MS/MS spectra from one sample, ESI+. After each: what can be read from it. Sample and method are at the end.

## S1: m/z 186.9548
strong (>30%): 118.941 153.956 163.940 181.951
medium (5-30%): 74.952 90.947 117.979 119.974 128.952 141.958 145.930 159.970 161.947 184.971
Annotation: Reads as inorganic or metal-containing ion. This scan alone may not settle the call. Eluted at 901 s.

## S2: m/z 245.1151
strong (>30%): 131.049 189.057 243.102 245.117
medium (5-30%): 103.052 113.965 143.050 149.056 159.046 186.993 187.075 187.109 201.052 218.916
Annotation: Best ion formula, uncertain: C15H17O3+. Eluted at 899 s.

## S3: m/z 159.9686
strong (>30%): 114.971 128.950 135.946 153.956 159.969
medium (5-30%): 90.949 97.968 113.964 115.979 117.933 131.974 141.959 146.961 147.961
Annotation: Reads as inorganic or metal-containing ion. Eluted at 895 s.

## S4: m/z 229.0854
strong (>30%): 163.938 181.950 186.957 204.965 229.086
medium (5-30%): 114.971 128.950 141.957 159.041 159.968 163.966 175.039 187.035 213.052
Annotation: Likely formula C14H12O3 ([M+H]+, ion C14H13O3+). Much of the strong signal is not assigned to this ion. Eluted at 894 s.

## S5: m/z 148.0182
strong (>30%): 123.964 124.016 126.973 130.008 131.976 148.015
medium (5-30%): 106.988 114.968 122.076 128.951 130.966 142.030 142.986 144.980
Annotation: Reads as inorganic or metal-containing ion. This scan alone may not settle the call. Eluted at 894 s.

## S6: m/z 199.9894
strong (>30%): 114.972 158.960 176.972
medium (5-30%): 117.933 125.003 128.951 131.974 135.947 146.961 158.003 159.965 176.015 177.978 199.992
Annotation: Reads as inorganic or metal-containing ion. Eluted at 896 s.

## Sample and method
Source: Citrus sinensis
Instrument: maXis 4G
Preparation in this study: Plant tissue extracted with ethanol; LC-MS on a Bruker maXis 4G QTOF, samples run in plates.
Genotype: rootstock: Sour Orange
Hlb disease rating: 3
Strain: Parson Brown
Health: Sick
Material: Budwood
Title: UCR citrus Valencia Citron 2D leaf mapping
